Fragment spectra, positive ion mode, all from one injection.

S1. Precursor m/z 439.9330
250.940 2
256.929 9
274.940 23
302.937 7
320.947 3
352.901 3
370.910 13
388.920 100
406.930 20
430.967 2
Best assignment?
Reads as inorganic or metal-containing ion. Confidence 0.80. Elutes at 1.7 min.

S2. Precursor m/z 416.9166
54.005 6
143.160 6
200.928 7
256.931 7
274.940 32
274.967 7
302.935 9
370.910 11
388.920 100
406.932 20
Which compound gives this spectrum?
Reads as inorganic or metal-containing ion. Confidence 0.80. Elutes at 1.7 min.

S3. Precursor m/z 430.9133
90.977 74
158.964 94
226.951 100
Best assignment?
Reads as inorganic or metal-containing ion. Confidence 0.80. Elutes at 1.8 min.

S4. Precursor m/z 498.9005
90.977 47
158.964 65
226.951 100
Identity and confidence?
Probably not a sample metabolite as such: salt cluster ion, C7H3O10F6Na6+. Confidence 0.96. Elutes at 1.8 min.

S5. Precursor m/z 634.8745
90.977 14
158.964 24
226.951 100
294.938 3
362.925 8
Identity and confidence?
Reads as inorganic or metal-containing ion. Confidence 0.80. Elutes at 1.8 min.

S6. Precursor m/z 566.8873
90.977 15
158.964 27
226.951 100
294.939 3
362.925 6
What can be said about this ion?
Reads as inorganic or metal-containing ion. Confidence 0.80. Elutes at 1.8 min.

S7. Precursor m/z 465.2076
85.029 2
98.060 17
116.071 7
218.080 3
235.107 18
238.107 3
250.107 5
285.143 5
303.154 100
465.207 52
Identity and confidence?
Tentatively COC1=C(NC(CCC(N)=O)COC2OC(CO)C(O)C(O)C2O)CC(O)(CO)CC1=O or a related isomer (C19H32N2O11, [M+H]+). Confidence 0.51. Elutes at 1.9 min.
Chance of each structure for C19H32N2O11 [M+H]+: COC1=C(NC(CCC(N)=O)COC2OC(CO)C(O)C(O)C2O)CC(O)(CO)CC1=O 0.38; COC1=C(NC(CCC(N)=O)COC2C(CO)OC(O)C(O)C2O)CC(O)(CO)CC1=O 0.18; COC1=C(NC(CO)CCC(N)=O)CC(CO)(OC2C(CO)OC(O)C(O)C2O)CC1=O 0.03; none of these 0.41
Peak formulas, by exact mass: 98.060 C5H8NO+; 116.071 C5H10NO2+; 235.107 C12H15N2O3+; 250.107 C13H16NO4+; 303.154 C13H23N2O6+; 465.207 C19H33N2O11+ precursor

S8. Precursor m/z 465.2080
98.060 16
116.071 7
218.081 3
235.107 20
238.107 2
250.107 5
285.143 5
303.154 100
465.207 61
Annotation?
Tentatively COC1=C(NC(CCC(N)=O)COC2OC(CO)C(O)C(O)C2O)CC(O)(CO)CC1=O or a related isomer (C19H32N2O11, [M+H]+). Confidence 0.51. Elutes at 1.9 min.
Chance of each structure for C19H32N2O11 [M+H]+: COC1=C(NC(CCC(N)=O)COC2OC(CO)C(O)C(O)C2O)CC(O)(CO)CC1=O 0.26; COC1=C(NC(CCC(N)=O)COC2C(CO)OC(O)C(O)C2O)CC(O)(CO)CC1=O 0.13; none of these 0.61
Peak formulas, by exact mass: 98.060 C5H8NO+; 116.071 C5H10NO2+; 235.107 C12H15N2O3+; 250.107 C13H16NO4+; 285.143 C13H21N2O5+; 303.154 C13H23N2O6+; 465.207 C19H33N2O11+ precursor

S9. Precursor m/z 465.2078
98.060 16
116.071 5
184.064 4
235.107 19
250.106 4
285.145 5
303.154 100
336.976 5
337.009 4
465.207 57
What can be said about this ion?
Tentatively COC1=C(NC(CCC(N)=O)COC2OC(CO)C(O)C(O)C2O)CC(O)(CO)CC1=O or a related isomer (C19H32N2O11, [M+H]+). Confidence 0.51. Elutes at 1.9 min.
Chance of each structure for C19H32N2O11 [M+H]+: COC1=C(NC(CCC(N)=O)COC2OC(CO)C(O)C(O)C2O)CC(O)(CO)CC1=O 0.38; COC1=C(NC(CCC(N)=O)COC2C(CO)OC(O)C(O)C2O)CC(O)(CO)CC1=O 0.18; COC1=C(NC(CO)CCC(N)=O)CC(CO)(OC2C(CO)OC(O)C(O)C2O)CC1=O 0.03; none of these 0.41
Peak formulas, by exact mass: 98.060 C5H8NO+; 116.071 C5H10NO2+; 235.107 C12H15N2O3+; 285.145 C13H21N2O5+; 303.154 C13H23N2O6+; 465.207 C19H33N2O11+ precursor

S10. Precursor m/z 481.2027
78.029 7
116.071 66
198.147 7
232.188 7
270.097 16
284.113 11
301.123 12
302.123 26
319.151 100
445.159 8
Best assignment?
Best ion formula, uncertain: C19H33N2O12+. Confidence 0.65. Elutes at 1.9 min.
Peak formulas, by exact mass: 116.071 C5H10NO2+; 270.097 C12H16NO6+; 284.113 C13H18NO6+; 301.123 C9H21N2O9+; 302.123 C13H20NO7+; 319.151 C13H23N2O7+

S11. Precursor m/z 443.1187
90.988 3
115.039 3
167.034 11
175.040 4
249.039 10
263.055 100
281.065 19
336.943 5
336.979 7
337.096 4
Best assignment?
Likely formula C19H22O12 ([M+H]+, ion C19H23O12+). Confidence 0.71. Elutes at 2.0 min.
Peak formulas, by exact mass: 167.034 C8H7O4+; 249.039 C12H9O6+; 263.055 C13H11O6+; 281.065 C13H13O7+

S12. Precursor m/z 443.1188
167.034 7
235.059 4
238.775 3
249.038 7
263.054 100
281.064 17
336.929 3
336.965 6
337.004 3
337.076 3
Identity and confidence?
Likely formula C19H22O12 ([M+H]+, ion C19H23O12+). Confidence 0.73. Elutes at 2.0 min.
Peak formulas, by exact mass: 167.034 C8H7O4+; 249.038 C12H9O6+; 263.054 C13H11O6+

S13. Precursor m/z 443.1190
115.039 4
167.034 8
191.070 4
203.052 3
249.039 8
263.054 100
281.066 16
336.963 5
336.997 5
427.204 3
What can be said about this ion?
Likely formula C19H22O12 ([M+H]+, ion C19H23O12+). Confidence 0.73. Elutes at 2.0 min.
Peak formulas, by exact mass: 115.039 C5H7O3+; 167.034 C8H7O4+; 249.039 C12H9O6+; 263.054 C13H11O6+; 281.066 C13H13O7+

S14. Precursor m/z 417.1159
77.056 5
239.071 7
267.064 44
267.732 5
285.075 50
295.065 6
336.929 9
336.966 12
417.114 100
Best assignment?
Neutral losses: C5H8O4 to 285.075. Tentative formulas, best first: C21H21O9+ (score 0.13, explains 55%). Elutes at 2.4 min.

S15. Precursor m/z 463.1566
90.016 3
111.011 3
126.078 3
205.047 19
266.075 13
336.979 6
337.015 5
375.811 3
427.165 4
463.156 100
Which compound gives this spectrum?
The ion is C21H28NaO10+. A better scan would help confirm this. Elutes at 2.8 min.

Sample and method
Source: Aloe camperi
Instrument: Orbitrap Fusion
Study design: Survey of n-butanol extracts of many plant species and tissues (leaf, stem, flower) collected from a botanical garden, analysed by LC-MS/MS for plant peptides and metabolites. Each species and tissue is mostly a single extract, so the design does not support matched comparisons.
Material: stem
Setting: botanical garden, adult live plants
Title: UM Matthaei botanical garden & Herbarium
